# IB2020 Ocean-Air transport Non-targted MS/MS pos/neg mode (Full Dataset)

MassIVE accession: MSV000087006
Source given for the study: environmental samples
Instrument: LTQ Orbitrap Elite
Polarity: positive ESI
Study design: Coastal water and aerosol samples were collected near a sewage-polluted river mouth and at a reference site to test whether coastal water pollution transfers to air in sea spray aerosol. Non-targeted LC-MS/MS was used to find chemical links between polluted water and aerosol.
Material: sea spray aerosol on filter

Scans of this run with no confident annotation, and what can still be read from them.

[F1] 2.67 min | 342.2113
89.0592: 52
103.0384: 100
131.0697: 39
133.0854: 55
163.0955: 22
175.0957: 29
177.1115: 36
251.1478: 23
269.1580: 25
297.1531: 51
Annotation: Tentatively CCOC(=O)COCCOCCOCCOCCOCCO or a related isomer (C14H28O8, [M+NH4]+).
Chance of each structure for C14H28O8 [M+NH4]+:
0.42 CCOC(=O)COCCOCCOCCOCCOCCO
0.58 none of these
Peak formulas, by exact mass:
89.0592 C4H9O2+
103.0384 C4H7O3+
131.0697 C6H11O3+
133.0854 C6H13O3+
163.0955 C7H15O4+
175.0957 C8H15O4+
177.1115 C8H17O4+
251.1478 C11H23O6+ loss of C3H9NO2
269.1580 C11H25O7+ loss of C3H7NO
297.1531 C12H25O8+ loss of C2H7N

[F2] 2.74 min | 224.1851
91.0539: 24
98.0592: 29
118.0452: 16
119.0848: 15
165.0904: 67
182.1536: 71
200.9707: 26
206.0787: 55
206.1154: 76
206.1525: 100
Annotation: Formula: undetermined. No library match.

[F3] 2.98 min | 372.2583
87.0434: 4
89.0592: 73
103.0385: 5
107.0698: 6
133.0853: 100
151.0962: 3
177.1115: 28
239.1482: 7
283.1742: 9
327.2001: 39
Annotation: C16H38NO8+; most likely C16H34O8 as [M+NH4]+. No structure assigned.
Chance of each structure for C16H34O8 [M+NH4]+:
0.30 CCOCCOCCOCCOCCOCCOCCOCCO
0.05 CCC(O)COCCOCCOCCOCCOCCOCCO
0.65 none of these
Peak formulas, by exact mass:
89.0592 C4H9O2+
103.0385 C4H7O3+
107.0698 C4H11O3+
133.0853 C6H13O3+
177.1115 C8H17O4+
239.1482 C10H23O6+
283.1742 C12H27O7+ loss of C4H11NO
327.2001 C14H31O8+ loss of C2H7N

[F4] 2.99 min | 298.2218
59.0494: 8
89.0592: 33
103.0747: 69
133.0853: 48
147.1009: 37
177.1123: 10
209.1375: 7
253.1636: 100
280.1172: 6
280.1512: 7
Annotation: Best ion formula, uncertain: C13H32NO6+.
Peak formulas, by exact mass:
59.0494 C3H7O+
89.0592 C4H9O2+
103.0747 C5H11O2+
133.0853 C6H13O3+
147.1009 C7H15O3+
209.1375 C9H21O5+ loss of C4H11NO
253.1636 C11H25O6+ loss of C2H7N

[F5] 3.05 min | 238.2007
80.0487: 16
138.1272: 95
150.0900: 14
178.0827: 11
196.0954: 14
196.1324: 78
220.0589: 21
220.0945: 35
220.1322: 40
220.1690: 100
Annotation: Formula: undetermined. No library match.

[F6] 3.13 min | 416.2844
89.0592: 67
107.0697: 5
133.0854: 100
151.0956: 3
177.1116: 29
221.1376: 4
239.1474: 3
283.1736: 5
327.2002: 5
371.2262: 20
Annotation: C18H42NO9+; most likely C18H38O9 as [M+NH4]+. No structure assigned.
Chance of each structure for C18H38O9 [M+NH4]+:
0.41 3,6,9,12,15,18,21,24-octaoxahexacosan-1-ol, CCOCCOCCOCCOCCOCCOCCOCCOCCO
0.59 none of these
Peak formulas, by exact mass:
89.0592 C4H9O2+
107.0697 C4H11O3+
133.0854 C6H13O3+
177.1116 C8H17O4+
283.1736 C12H27O7+
327.2002 C14H31O8+ loss of C4H11NO
371.2262 C16H35O9+ loss of C2H7N

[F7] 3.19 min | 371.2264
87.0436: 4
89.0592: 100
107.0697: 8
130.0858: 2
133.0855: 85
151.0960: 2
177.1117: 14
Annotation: [M+H]+ of C16H34O9; best candidate, uncertain: Octaethylene glycol, OCCOCCOCCOCCOCCOCCOCCOCCO. Likely class: Organooxygen compounds.
Chance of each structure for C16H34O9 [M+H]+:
0.57 Octaethylene glycol, OCCOCCOCCOCCOCCOCCOCCOCCO
0.43 none of these
Peak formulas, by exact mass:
87.0436 C4H7O2+
89.0592 C4H9O2+
107.0697 C4H11O3+
133.0855 C6H13O3+
177.1117 C8H17O4+

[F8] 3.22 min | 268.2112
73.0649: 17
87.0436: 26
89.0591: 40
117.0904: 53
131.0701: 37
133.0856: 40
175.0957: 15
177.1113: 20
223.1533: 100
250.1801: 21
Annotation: C12H30NO5+; most likely C12H26O5 as [M+NH4]+. No structure assigned.
Chance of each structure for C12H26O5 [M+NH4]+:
0.10 3,6,9,12,15-Pentaoxaheptadecane, CCOCCOCCOCCOCCOCC
0.90 none of these
Peak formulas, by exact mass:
73.0649 C4H9O+
87.0436 C4H7O2+
89.0591 C4H9O2+
117.0904 C6H13O2+
131.0701 C6H11O3+
133.0856 C6H13O3+
223.1533 C10H23O5+ loss of C2H7N

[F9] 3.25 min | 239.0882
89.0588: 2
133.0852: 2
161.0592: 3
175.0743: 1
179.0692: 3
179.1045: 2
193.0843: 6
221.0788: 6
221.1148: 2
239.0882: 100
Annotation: The ion is C10H16NaO5+. This scan alone may not settle the call.

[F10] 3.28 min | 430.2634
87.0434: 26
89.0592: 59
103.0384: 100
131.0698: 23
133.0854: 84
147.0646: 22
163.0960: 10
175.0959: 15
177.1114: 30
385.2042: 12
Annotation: [M+NH4]+ of C18H36O10; best candidate, uncertain: CCOC(=O)COCCOCCOCCOCCOCCOCCOCCO. Likely class: Carboxylic acids and derivatives.
Chance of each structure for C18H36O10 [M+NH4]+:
0.68 CCOC(=O)COCCOCCOCCOCCOCCOCCOCCO
0.05 COC(=O)CCOCCOCCOCCOCCOCCOCCOCCO
0.27 none of these
Peak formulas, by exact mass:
87.0434 C4H7O2+
89.0592 C4H9O2+
103.0384 C4H7O3+
131.0698 C6H11O3+
133.0854 C6H13O3+
147.0646 C6H11O4+
163.0960 C7H15O4+
175.0959 C8H15O4+
177.1114 C8H17O4+
385.2042 C16H33O10+ loss of C2H7N

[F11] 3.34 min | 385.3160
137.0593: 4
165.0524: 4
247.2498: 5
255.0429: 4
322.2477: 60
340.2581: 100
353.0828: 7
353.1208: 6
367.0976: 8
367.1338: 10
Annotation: Precursor loses C2H7N to 340.2581. Candidate ion formulas, none certain: C20H41N4O3+, score 0.17. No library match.

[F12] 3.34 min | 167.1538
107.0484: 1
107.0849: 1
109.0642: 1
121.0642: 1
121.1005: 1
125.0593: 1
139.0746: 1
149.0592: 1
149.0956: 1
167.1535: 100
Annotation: The ion is C10H19N2+. This scan alone may not settle the call.

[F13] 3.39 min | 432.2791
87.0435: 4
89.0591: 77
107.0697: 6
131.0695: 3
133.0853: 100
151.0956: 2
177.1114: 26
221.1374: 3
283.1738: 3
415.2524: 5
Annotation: Likely Nonaethylene glycol, OCCOCCOCCOCCOCCOCCOCCOCCOCCO (C18H38O10, [M+NH4]+).
Chance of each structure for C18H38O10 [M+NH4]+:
0.88 Nonaethylene glycol, OCCOCCOCCOCCOCCOCCOCCOCCOCCO
0.12 none of these
Peak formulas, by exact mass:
87.0435 C4H7O2+
89.0591 C4H9O2+
107.0697 C4H11O3+
133.0853 C6H13O3+
177.1114 C8H17O4+
415.2524 C18H39O10+ loss of NH3

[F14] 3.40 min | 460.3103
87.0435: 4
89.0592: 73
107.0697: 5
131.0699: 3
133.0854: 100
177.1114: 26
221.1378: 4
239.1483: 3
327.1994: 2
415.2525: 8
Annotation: [M+NH4]+ of C20H42O10; best candidate, uncertain: PEG-10EO, CCOCCOCCOCCOCCOCCOCCOCCOCCOCCO.
Chance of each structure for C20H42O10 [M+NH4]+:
0.54 PEG-10EO, CCOCCOCCOCCOCCOCCOCCOCCOCCOCCO
0.46 none of these
Peak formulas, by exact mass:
87.0435 C4H7O2+
89.0592 C4H9O2+
107.0697 C4H11O3+
133.0854 C6H13O3+
177.1114 C8H17O4+
415.2525 C18H39O10+ loss of C2H7N

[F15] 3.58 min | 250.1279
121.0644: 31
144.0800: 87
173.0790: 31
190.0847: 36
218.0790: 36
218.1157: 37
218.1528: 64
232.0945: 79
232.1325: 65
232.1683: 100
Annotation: The ion is C10H20NO6+. This scan alone may not settle the call.
